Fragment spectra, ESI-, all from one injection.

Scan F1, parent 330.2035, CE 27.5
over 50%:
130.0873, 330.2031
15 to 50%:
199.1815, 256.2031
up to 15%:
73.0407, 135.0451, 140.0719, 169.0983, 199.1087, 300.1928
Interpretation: Tentatively Ser-Leu-Ile, CCC(C)C(NC(=O)C(CC(C)C)NC(=O)C(N)CO)C(=O)O or a related isomer (C15H29N3O5, [M-H]-).
Structure candidates for C15H29N3O5 [M-H]-, most likely first: 0.06 Ser-Leu-Leu, CC(C)CC(NC(=O)C(CC(C)C)NC(=O)C(N)CO)C(=O)O; 0.05 Ser-Ile-Leu, CCC(C)C(NC(=O)C(N)CO)C(=O)NC(CC(C)C)C(=O)O; 0.04 Ser-Ile-Ile, CCC(C)C(NC(=O)C(NC(=O)C(N)CO)C(C)CC)C(=O)O; 0.04 Ser-Leu-Ile, CCC(C)C(NC(=O)C(CC(C)C)NC(=O)C(N)CO)C(=O)O; 0.81 not listed
Peaks: 330.2031 C15H28N3O5- precursor; 256.2031 C13H26N3O2- loss of C2H2O3; 199.1815 C11H23N2O- loss of C4H5NO4; 199.1087 C9H15N2O3- loss of C6H13NO2; 169.0983 C8H13N2O2- loss of C7H15NO3; 140.0719 C7H10NO2- loss of C8H18N2O3; 135.0451 C8H7O2- loss of C7H21N3O3; 130.0873 C6H12NO2-; 73.0407 C2H5N2O-

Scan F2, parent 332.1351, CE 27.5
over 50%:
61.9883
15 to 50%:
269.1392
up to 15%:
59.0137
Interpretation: Fragments with one fitting formula: 59.0137 C2H3O2-. Formula candidates: C14H22NO8-, score 0.90. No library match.

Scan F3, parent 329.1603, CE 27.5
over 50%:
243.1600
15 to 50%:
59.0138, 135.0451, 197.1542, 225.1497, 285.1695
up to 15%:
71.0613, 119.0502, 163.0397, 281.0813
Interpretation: Composition C16H25O7-; not identified further.

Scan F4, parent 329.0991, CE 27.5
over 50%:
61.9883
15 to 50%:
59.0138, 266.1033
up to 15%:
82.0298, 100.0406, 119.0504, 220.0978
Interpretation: Fragments with one fitting formula: 100.0406 C4H6NO2-, 82.0298 C4H4NO-, 59.0138 C2H3O2-. No formula scored well. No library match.

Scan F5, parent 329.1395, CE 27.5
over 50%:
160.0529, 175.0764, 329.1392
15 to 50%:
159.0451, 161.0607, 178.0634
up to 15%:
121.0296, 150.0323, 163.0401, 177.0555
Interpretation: Tentatively Imperanene, COc1cc(C=CC(CO)Cc2ccc(O)c(OC)c2)ccc1O or a related isomer (C19H22O5, [M-H]-).
Structure candidates for C19H22O5 [M-H]-, most likely first: 0.35 Imperanene, COc1cc(C=CC(CO)Cc2ccc(O)c(OC)c2)ccc1O; 0.65 not listed
Peaks: 329.1392 C19H21O5- precursor; 178.0634 C10H10O3-•; 177.0555 C10H9O3- loss of C9H12O2; 175.0764 C11H11O2- loss of C8H10O3; 163.0401 C9H7O3- loss of C10H14O2; 161.0607 C10H9O2- loss of C9H12O3; 160.0529 C10H8O2-•; 159.0451 C10H7O2- loss of C9H14O3; 150.0323 C8H6O3-•; 121.0296 C7H5O2-

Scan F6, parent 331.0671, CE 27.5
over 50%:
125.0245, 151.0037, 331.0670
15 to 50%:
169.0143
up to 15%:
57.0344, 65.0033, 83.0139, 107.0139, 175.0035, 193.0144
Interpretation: Tentatively O=C(O)c1c(O)cc(OC2OC(CO)C(O)C(O)C2O)cc1O or a related isomer (C13H16O10, [M-H]-).
Structure candidates for C13H16O10 [M-H]-, most likely first: 0.18 O=C(O)c1c(O)cc(OC2OC(CO)C(O)C(O)C2O)cc1O; 0.05 O=C(O)c1c(O)cc(O)cc1OC1OC(CO)C(O)C(O)C1O; 0.77 not listed
Peaks: 331.0670 C13H15O10- precursor; 193.0144 C9H5O5- loss of C4H10O5; 169.0143 C7H5O5- loss of C6H10O5; 125.0245 C6H5O3-; 83.0139 C4H3O2-; 65.0033 C4HO-; 57.0344 C3H5O-

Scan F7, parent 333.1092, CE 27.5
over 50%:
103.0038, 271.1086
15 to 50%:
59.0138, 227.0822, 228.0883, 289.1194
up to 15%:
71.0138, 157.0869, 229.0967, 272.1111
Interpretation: Ion C16H17N2O6-, likely [M-H]- of C16H18N2O6; structure open.
Peaks: 289.1194 C15H17N2O4- loss of CO2; 228.0883 C10H14NO5- loss of C6H3NO; 157.0869 C8H13O3- loss of C8H4N2O3; 103.0038 C3H3O4-; 71.0138 C3H3O2-; 59.0138 C2H3O2-

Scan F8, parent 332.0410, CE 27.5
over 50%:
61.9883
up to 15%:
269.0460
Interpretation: Ion formula probably C15H10NO8-.

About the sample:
Study organism: Sedum alfredii
Acquired on: Q Exactive
Project: Reference metabolome of Sedum alfredii, several tissues, redundant spectra removed
